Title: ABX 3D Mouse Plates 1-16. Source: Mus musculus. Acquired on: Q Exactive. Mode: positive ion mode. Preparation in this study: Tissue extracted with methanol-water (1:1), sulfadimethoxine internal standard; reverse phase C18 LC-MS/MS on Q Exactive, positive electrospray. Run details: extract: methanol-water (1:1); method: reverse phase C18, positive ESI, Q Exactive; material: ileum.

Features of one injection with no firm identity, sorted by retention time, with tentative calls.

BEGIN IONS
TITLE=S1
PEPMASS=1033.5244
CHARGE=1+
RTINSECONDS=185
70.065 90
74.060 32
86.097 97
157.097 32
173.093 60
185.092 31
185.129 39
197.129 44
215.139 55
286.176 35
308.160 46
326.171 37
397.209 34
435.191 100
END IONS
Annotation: Low-mass fragments fit 173.093 C7H13N2O3+, 157.097 C7H13N2O2+, 86.097 C5H12N+, 74.060 C3H8NO+, 70.065 C4H8N+. Possible markers: 86.097 (leucine or isoleucine immonium), 70.065 (proline immonium).

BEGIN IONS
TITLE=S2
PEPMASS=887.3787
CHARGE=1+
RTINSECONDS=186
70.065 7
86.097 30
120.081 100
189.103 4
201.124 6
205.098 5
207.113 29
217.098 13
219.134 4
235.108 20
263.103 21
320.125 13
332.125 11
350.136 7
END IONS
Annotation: Tentative composition C40H55N8O15+. (p = 0.89).
Peak formulas, by exact mass: m/z 70.065 C4H8N+; m/z 86.097 C5H12N+; m/z 120.081 C8H10N+; m/z 201.124 C9H17N2O3+; m/z 205.098 C11H13N2O2+; m/z 207.113 C11H15N2O2+; m/z 217.098 C12H13N2O2+; m/z 235.108 C12H15N2O3+; m/z 263.103 C13H15N2O4+; m/z 332.125 C16H18N3O5+

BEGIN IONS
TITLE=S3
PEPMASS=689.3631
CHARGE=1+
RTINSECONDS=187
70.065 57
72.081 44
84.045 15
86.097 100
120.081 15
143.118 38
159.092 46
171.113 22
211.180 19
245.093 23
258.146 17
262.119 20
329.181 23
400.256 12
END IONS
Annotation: Tentative composition C32H49N8O9+. (p = 0.59).
Peak formulas, by exact mass: m/z 70.065 C4H8N+; m/z 72.081 C4H10N+; m/z 84.045 C4H6NO+; m/z 86.097 C5H12N+; m/z 120.081 C8H10N+; m/z 143.118 C7H15N2O+; m/z 159.092 C10H11N2+; m/z 171.113 C8H15N2O2+; m/z 245.093 C13H13N2O3+; m/z 262.119 C13H16N3O3+

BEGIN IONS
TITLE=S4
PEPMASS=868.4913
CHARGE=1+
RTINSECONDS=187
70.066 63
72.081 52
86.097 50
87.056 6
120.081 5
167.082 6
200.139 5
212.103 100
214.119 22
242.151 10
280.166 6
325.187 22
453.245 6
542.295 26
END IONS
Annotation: Low-mass fragments fit 167.082 C8H11N2O2+, 120.081 C8H10N+, 87.056 C3H7N2O+, 86.097 C5H12N+, 72.081 C4H10N+, 70.066 C4H8N+. Possible markers: 86.097 (leucine or isoleucine immonium), 70.066 (proline immonium).

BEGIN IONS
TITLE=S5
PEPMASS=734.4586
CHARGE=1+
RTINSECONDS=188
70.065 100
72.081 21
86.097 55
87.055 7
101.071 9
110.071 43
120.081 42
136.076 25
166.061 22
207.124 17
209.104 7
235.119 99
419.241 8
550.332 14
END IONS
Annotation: Likely formula C35H59N9O8 ([M+H]+, ion C35H60N9O8+). This scan alone may not settle the call. (p = 0.72).
Peak formulas, by exact mass: m/z 70.065 C4H8N+; m/z 72.081 C4H10N+; m/z 86.097 C5H12N+; m/z 87.055 C3H7N2O+; m/z 101.071 C4H9N2O+; m/z 110.071 C5H8N3+; m/z 120.081 C8H10N+; m/z 136.076 C8H10NO+; m/z 166.061 C7H8N3O2+; m/z 209.104 C9H13N4O2+; m/z 235.119 C11H15N4O2+; m/z 550.332 C21H44N9O8+ (loss of C14H16)

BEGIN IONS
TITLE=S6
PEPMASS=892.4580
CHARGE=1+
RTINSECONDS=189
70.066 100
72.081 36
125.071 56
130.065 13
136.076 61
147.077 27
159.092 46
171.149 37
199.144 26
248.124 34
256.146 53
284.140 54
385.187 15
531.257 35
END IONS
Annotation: [M+H]+ of C44H61N9O11; probably CC(C)C(N)C(=O)NC(C(=O)NC(Cc1ccc(O)cc1)C(=O)N1CCCC1C(=O)NC(Cc1c[nH]c2ccccc12)C(=O)NC(C(=O)NC(CCC(N)=O)C(=O)O)C(C)O)C(C)C or a near isomer. (p = 0.77).
Peak formulas, by exact mass: m/z 70.066 C4H8N+; m/z 72.081 C4H10N+; m/z 125.071 C6H9N2O+; m/z 130.065 C9H8N+; m/z 136.076 C8H10NO+; m/z 147.077 C5H11N2O3+; m/z 159.092 C10H11N2+; m/z 171.149 C9H19N2O+; m/z 199.144 C10H19N2O2+; m/z 248.124 C9H18N3O5+; m/z 284.140 C16H18N3O2+
Candidates for C44H61N9O11 [M+H]+, with the chance of each: CC(C)C(N)C(=O)NC(C(=O)NC(Cc1ccc(O)cc1)C(=O)N1CCCC1C(=O)NC(Cc1c[nH]c2ccccc12)C(=O)NC(C(=O)NC(CCC(N)=O)C(=O)O)C(C)O)C(C)C, p=0.77; not listed, p=0.23

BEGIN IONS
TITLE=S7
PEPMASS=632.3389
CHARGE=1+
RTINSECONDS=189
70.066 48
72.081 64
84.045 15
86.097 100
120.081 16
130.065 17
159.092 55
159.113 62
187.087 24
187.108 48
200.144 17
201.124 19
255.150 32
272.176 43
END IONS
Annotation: Tentatively CCC(C)C(NC(=O)C(CC(C)C)NC(=O)C(Cc1c[nH]c2ccccc12)NC(=O)C(N)CO)C(=O)NC(CC(N)=O)C(=O)O or a related isomer (C30H45N7O8, [M+H]+). (p = 0.51).
Peak formulas, by exact mass: m/z 70.066 C4H8N+; m/z 72.081 C4H10N+; m/z 84.045 C4H6NO+; m/z 86.097 C5H12N+; m/z 120.081 C8H10N+; m/z 130.065 C9H8N+; m/z 159.092 C10H11N2+; m/z 159.113 C7H15N2O2+; m/z 187.087 C11H11N2O+; m/z 187.108 C8H15N2O3+; m/z 200.144 C14H18N+; m/z 201.124 C9H17N2O3+; m/z 255.150 C16H19N2O+; m/z 272.176 C16H22N3O+

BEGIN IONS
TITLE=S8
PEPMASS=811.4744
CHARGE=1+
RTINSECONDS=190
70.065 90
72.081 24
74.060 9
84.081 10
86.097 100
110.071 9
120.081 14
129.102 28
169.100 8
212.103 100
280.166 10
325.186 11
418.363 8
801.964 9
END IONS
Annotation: Low-mass fragments fit 120.081 C8H10N+, 110.071 C5H8N3+, 86.097 C5H12N+, 84.081 C5H10N+, 74.060 C3H8NO+, 72.081 C4H10N+, 70.065 C4H8N+. Possible markers: 86.097 (leucine or isoleucine immonium), 70.065 (proline immonium).

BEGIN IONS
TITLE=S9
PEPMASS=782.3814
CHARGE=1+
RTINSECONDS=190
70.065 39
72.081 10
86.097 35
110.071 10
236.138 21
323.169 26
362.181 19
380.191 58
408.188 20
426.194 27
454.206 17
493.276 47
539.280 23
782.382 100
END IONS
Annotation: Tentative composition C35H53N9NaO10+. Class: Polypeptides. (p = 0.65).
Peak formulas, by exact mass: m/z 70.065 C4H8N+; m/z 72.081 C4H10N+; m/z 86.097 C5H12N+; m/z 110.071 C5H8N3+; m/z 782.382 C35H53N9NaO10+ (precursor)

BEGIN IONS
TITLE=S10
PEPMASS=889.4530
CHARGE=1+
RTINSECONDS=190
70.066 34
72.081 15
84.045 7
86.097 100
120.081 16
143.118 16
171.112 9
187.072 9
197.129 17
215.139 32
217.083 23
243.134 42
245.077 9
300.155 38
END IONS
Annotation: Tentative composition C38H65N8O16+. (p = 0.71).
Peak formulas, by exact mass: m/z 70.066 C4H8N+; m/z 72.081 C4H10N+; m/z 84.045 C4H6NO+; m/z 86.097 C5H12N+; m/z 120.081 C8H10N+; m/z 143.118 C7H15N2O+; m/z 171.112 C8H15N2O2+; m/z 187.072 C7H11N2O4+; m/z 197.129 C10H17N2O2+; m/z 215.139 C10H19N2O3+; m/z 243.134 C11H19N2O4+; m/z 245.077 C9H13N2O6+

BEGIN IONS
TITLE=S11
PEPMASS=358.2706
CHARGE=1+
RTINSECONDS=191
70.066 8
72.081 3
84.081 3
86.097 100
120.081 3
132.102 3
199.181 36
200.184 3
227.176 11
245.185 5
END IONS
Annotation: Likely formula C18H35N3O4 ([M+H]+, ion C18H36N3O4+). (p = 0.99).
Peak formulas, by exact mass: m/z 70.066 C4H8N+; m/z 86.097 C5H12N+; m/z 199.181 C11H23N2O+ (loss of C7H13NO3); m/z 227.176 C12H23N2O2+ (loss of C6H13NO2)
Candidates for C18H35N3O4 [M+H]+, with the chance of each: Leu-leu-leu, CC(C)CC(N)C(=O)NC(CC(C)C)C(=O)NC(CC(C)C)C(=O)O, p=0.15; Ile-Ile-Ile, CCC(C)C(N)C(=O)NC(C(=O)NC(C(=O)O)C(C)CC)C(C)CC, p=0.04; not listed, p=0.81

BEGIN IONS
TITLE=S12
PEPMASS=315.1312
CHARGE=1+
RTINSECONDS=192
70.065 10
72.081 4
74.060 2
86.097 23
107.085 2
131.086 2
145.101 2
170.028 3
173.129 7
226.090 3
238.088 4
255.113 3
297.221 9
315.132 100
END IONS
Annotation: Low-mass fragments fit 173.129 C8H17N2O2+, 145.101 C11H13+, 131.086 C10H11+, 107.085 C8H11+, 86.097 C5H12N+, 74.060 C3H8NO+, 72.081 C4H10N+, 70.065 C4H8N+. Possible markers: 86.097 (leucine or isoleucine immonium), 70.065 (proline immonium).

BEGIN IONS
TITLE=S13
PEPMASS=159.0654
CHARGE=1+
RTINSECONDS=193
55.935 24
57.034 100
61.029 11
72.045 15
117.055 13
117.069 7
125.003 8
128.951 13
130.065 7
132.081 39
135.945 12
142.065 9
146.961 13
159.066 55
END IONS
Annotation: Ion formula C7H11O4+; adduct and structure open. This scan alone may not settle the call. (p = 0.93).
Peak formulas, by exact mass: m/z 57.034 C3H5O+ (loss of C4H6O3); m/z 61.029 C2H5O2+ (loss of C5H6O2); m/z 117.055 C5H9O3+ (loss of C2H2O); m/z 159.066 C7H11O4+ (precursor)
Candidates, with the chance of each: Glyceryl diacetate, CC(=O)OCC(CO)OC(C)=O as [M+H-H2O]+, p=0.15; (3-acetyloxy-2-hydroxypropyl) acetate, CC(=O)OCC(O)COC(C)=O as [M+H-H2O]+, p=0.09; 2-acetyloxyprop-1-enyl acetate, CC(=O)OC=C(C)OC(C)=O as [M+H]+, p=0.05; [(E)-3-acetyloxyprop-2-enyl] acetate, CC(=O)OC=CCOC(C)=O as [M+H]+, p=0.04; not listed, p=0.67

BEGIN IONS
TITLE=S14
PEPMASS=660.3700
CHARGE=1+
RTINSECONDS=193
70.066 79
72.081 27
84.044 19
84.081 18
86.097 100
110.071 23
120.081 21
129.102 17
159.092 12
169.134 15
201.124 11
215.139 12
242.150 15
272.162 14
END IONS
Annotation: Likely formula C32H49N7O8 ([M+H]+, ion C32H50N7O8+). Class: Polypeptides. (p = 0.87).
Peak formulas, by exact mass: m/z 70.066 C4H8N+; m/z 72.081 C4H10N+; m/z 84.044 C4H6NO+; m/z 84.081 C5H10N+; m/z 86.097 C5H12N+; m/z 110.071 C5H8N3+; m/z 120.081 C8H10N+; m/z 159.092 C10H11N2+; m/z 169.134 C9H17N2O+; m/z 201.124 C9H17N2O3+; m/z 215.139 C10H19N2O3+; m/z 242.150 C11H20N3O3+
Candidates for C32H49N7O8 [M+H]+, with the chance of each: CC(C)CC(N)C(=O)NC(CCC(N)=O)C(=O)NC(Cc1ccccc1)C(=O)N1CCCC1C(=O)NC(C(=O)NCC(=O)O)C(C)C (in silico), p=0.15; not listed, p=0.85

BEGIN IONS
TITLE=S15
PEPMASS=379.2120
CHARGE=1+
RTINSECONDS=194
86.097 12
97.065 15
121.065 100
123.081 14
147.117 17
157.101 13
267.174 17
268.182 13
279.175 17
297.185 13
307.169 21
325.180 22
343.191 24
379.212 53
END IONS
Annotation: Mass differences fit 2 H2O to 343.191, 3 H2O to 325.180. Low-mass fragments fit 157.101 C12H13+, 147.117 C11H15+, 123.081 C8H11O+, 121.065 C8H9O+, 97.065 C6H9O+, 86.097 C5H12N+.

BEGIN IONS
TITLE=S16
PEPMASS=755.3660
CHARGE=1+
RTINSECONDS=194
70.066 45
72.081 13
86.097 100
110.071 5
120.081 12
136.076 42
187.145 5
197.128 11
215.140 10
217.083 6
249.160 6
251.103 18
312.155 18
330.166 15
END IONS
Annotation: Likely formula C34H54N6O11S ([M+H]+, ion C34H55N6O11S+). (p = 0.85).
Peak formulas, by exact mass: m/z 70.066 C4H8N+; m/z 72.081 C4H10N+; m/z 86.097 C5H12N+; m/z 110.071 C5H8N3+; m/z 120.081 C8H10N+; m/z 136.076 C8H10NO+; m/z 187.145 C9H19N2O2+; m/z 197.128 C8H15N5O+•; m/z 215.140 C10H19N2O3+; m/z 249.160 C14H21N2O2+; m/z 312.155 C14H22N3O5+; m/z 330.166 C14H24N3O6+

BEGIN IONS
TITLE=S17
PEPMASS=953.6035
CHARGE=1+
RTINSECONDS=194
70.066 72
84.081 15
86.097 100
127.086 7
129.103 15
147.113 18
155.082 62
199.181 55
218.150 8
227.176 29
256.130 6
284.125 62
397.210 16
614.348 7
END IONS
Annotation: Likely formula C45H80N10O12 ([M+H]+, ion C45H81N10O12+). (p = 0.88).
Peak formulas, by exact mass: m/z 70.066 C4H8N+; m/z 84.081 C5H10N+; m/z 86.097 C5H12N+; m/z 127.086 C6H11N2O+; m/z 147.113 C6H15N2O2+; m/z 155.082 C7H11N2O2+; m/z 199.181 C11H23N2O+; m/z 218.150 C9H20N3O3+; m/z 227.176 C12H23N2O2+; m/z 614.348 C22H48N9O11+

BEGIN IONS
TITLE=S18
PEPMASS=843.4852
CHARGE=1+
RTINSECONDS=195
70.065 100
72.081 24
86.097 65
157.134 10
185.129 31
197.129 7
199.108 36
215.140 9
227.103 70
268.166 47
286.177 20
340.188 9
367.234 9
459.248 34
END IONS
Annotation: Low-mass fragments fit 157.134 C8H17N2O+, 86.097 C5H12N+, 72.081 C4H10N+, 70.065 C4H8N+. Possible markers: 86.097 (leucine or isoleucine immonium), 70.065 (proline immonium).

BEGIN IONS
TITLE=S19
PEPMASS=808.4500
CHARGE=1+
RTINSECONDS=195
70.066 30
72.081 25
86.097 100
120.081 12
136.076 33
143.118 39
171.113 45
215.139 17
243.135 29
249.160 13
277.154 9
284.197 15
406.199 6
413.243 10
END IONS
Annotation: Low-mass fragments fit 171.113 C8H15N2O2+, 143.118 C7H15N2O+, 136.076 C8H10NO+, 120.081 C8H10N+, 86.097 C5H12N+, 72.081 C4H10N+, 70.066 C4H8N+. Possible markers: 136.076 (tyrosine immonium), 86.097 (leucine or isoleucine immonium), 70.066 (proline immonium).

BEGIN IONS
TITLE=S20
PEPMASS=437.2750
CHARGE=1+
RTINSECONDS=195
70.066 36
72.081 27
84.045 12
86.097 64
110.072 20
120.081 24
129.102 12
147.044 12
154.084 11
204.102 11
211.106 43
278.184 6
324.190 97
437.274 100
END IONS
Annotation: Likely formula C20H38N4O5 ([M+Na]+, ion C20H38N4NaO5+). (p = 0.80).
Peak formulas, by exact mass: m/z 70.066 C4H8N+; m/z 72.081 C4H10N+; m/z 84.045 C4H6NO+; m/z 86.097 C5H12N+; m/z 110.072 C5H8N3+; m/z 120.081 C8H10N+; m/z 147.044 C9H7O2+; m/z 154.084 C6H13NNaO2+; m/z 204.102 C12H14NO2+; m/z 211.106 C8H16N2NaO3+; m/z 278.184 C13H25N3NaO2+ (loss of C7H13NO3); m/z 324.190 C14H27N3NaO4+ (loss of C6H11NO); m/z 437.274 C20H38N4NaO5+ (precursor)

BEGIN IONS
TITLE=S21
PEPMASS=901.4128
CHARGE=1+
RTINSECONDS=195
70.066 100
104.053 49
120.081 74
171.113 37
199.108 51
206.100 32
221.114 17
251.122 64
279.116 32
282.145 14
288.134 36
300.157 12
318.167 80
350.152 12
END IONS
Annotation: Tentative composition C42H61N8O12S+. (p = 0.69).
Peak formulas, by exact mass: m/z 70.066 C4H8N+; m/z 104.053 C4H10NS+; m/z 120.081 C8H10N+; m/z 171.113 C8H15N2O2+; m/z 282.145 C13H20N3O4+; m/z 350.152 C8H24N5O10+
Candidates for C42H60N8O12S [M+H]+, with the chance of each: CSCCC(N)C(=O)NC(Cc1ccccc1)C(=O)NC(C)C(=O)NC(CO)C(=O)NC(Cc1ccccc1)C(=O)N1CCCC1C(=O)NC(C(=O)NC(C(=O)O)C(C)O)C(C)O (in silico), p=0.12; not listed, p=0.88

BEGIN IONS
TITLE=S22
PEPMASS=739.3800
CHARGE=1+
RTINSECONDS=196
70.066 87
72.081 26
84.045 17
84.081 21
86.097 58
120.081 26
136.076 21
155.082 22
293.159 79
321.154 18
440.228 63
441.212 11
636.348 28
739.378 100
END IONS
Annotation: Low-mass fragments fit 155.082 C7H11N2O2+, 136.076 C8H10NO+, 120.081 C8H10N+, 86.097 C5H12N+, 84.081 C5H10N+, 84.045 C4H6NO+, 72.081 C4H10N+, 70.066 C4H8N+. Possible markers: 136.076 (tyrosine immonium), 120.081 (phenylalanine immonium), 86.097 (leucine or isoleucine immonium).

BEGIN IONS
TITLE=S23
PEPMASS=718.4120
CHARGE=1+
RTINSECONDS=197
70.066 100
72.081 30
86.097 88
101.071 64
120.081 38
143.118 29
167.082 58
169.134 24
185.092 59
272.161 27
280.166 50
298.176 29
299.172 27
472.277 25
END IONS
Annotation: Likely formula C35H55N7O9 ([M+H]+, ion C35H56N7O9+). (p = 0.73).
Peak formulas, by exact mass: m/z 70.066 C4H8N+; m/z 72.081 C4H10N+; m/z 86.097 C5H12N+; m/z 101.071 C4H9N2O+; m/z 120.081 C8H10N+; m/z 143.118 C7H15N2O+; m/z 167.082 C8H11N2O2+; m/z 169.134 C9H17N2O+; m/z 185.092 C8H13N2O3+; m/z 272.161 C12H22N3O4+; m/z 280.166 C14H22N3O3+; m/z 298.176 C14H24N3O4+; m/z 472.277 C21H38N5O7+

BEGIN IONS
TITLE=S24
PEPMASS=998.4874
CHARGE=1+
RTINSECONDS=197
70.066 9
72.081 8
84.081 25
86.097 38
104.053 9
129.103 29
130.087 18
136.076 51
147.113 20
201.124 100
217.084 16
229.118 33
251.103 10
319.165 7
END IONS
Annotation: Likely formula C44H71N9O15S ([M+H]+, ion C44H72N9O15S+). (p = 0.83).
Peak formulas, by exact mass: m/z 70.066 C4H8N+; m/z 72.081 C4H10N+; m/z 84.081 C5H10N+; m/z 86.097 C5H12N+; m/z 104.053 C4H10NS+; m/z 130.087 C6H12NO2+; m/z 136.076 C8H10NO+; m/z 147.113 C6H15N2O2+; m/z 201.124 C9H17N2O3+; m/z 229.118 C10H17N2O4+
Candidates for C44H71N9O15S [M+H]+, with the chance of each: CSCCC(NC(=O)C(CC(C)C)NC(=O)C(Cc1ccc(O)cc1)NC(=O)C(CC(=O)O)NC(=O)C(NC(=O)C(CC(C)C)NC(=O)C(N)CC(=O)O)C(C)O)C(=O)NC(CCCCN)C(=O)O (in silico), p=0.10; not listed, p=0.90

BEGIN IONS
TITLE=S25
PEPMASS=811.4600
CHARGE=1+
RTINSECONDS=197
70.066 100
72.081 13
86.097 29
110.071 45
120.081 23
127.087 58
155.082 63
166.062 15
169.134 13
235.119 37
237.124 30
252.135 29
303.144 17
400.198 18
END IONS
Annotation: Tentative composition C42H63N6O10+. (p = 0.52).
Peak formulas, by exact mass: m/z 70.066 C4H8N+; m/z 72.081 C4H10N+; m/z 86.097 C5H12N+; m/z 110.071 C5H8N3+; m/z 120.081 C8H10N+; m/z 127.087 C6H11N2O+; m/z 155.082 C7H11N2O2+; m/z 166.062 C7H8N3O2+; m/z 169.134 C9H17N2O+; m/z 235.119 C11H15N4O2+; m/z 237.124 C12H17N2O3+; m/z 252.135 C12H18N3O3+
Candidates for C42H59N5O10 [M+NH4]+, with the chance of each: CC(C)CC(NC(=O)C(CCC(=O)OCc1ccccc1)NC(=O)C(NC(=O)OC(C)(C)C)C(C)C)C(=O)NC(Cc1ccccc1)C(=O)N1CCCC1C(=O)O, p=0.16; not listed, p=0.84

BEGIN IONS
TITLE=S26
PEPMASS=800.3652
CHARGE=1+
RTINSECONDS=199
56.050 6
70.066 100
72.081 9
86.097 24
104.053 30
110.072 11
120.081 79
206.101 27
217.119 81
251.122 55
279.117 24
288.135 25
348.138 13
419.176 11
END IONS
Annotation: Likely formula C38H53N7O10S ([M+H]+, ion C38H54N7O10S+). Class: Polypeptides. (p = 0.86).
Peak formulas, by exact mass: m/z 56.050 C3H6N+; m/z 70.066 C4H8N+; m/z 72.081 C4H10N+; m/z 86.097 C5H12N+; m/z 104.053 C4H10NS+; m/z 110.072 C5H8N3+; m/z 120.081 C8H10N+; m/z 217.119 C9H17N2O4+; m/z 251.122 C13H19N2OS+

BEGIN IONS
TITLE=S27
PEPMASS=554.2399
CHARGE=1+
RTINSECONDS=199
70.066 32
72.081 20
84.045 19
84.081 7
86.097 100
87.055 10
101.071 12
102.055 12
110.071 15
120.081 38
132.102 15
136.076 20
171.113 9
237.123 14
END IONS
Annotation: Low-mass fragments fit 136.076 C8H10NO+, 132.102 C6H14NO2+, 120.081 C8H10N+, 110.071 C5H8N3+, 102.055 C4H8NO2+, 101.071 C4H9N2O+, 87.055 C3H7N2O+, 86.097 C5H12N+, 84.081 C5H10N+, 84.045 C4H6NO+, 72.081 C4H10N+, 70.066 C4H8N+. Possible markers: 136.076 (tyrosine immonium), 120.081 (phenylalanine immonium), 110.071 (histidine immonium). Candidate ion formulas, none certain: C31H32N5O5+ 0.10.

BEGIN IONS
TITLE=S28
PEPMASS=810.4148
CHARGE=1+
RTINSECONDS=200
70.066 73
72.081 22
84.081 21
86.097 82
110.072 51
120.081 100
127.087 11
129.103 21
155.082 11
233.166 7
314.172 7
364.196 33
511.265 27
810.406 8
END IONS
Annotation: Likely formula C37H57N9O10 ([M+Na]+, ion C37H57N9NaO10+). This ion alone may not settle the call. (p = 0.71).
Peak formulas, by exact mass: m/z 70.066 C4H8N+; m/z 72.081 C4H10N+; m/z 84.081 C5H10N+; m/z 86.097 C5H12N+; m/z 110.072 C5H8N3+; m/z 120.081 C8H10N+; m/z 127.087 C6H11N2O+; m/z 155.082 C7H11N2O2+; m/z 233.166 C14H21N2O+; m/z 810.406 C37H57N9NaO10+ (precursor)

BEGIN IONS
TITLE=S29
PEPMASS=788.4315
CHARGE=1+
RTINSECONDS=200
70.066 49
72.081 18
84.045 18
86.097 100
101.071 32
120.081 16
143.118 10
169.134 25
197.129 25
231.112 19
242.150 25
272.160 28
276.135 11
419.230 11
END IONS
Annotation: Likely formula C37H57N9O10 ([M+H]+, ion C37H58N9O10+). Class: Polypeptides. (p = 0.80).
Peak formulas, by exact mass: m/z 70.066 C4H8N+; m/z 72.081 C4H10N+; m/z 84.045 C4H6NO+; m/z 86.097 C5H12N+; m/z 101.071 C4H9N2O+; m/z 120.081 C8H10N+; m/z 143.118 C7H15N2O+; m/z 169.134 C9H17N2O+; m/z 197.129 C10H17N2O2+; m/z 231.112 C13H15N2O2+; m/z 242.150 C11H20N3O3+; m/z 272.160 C12H22N3O4+; m/z 276.135 C14H18N3O3+
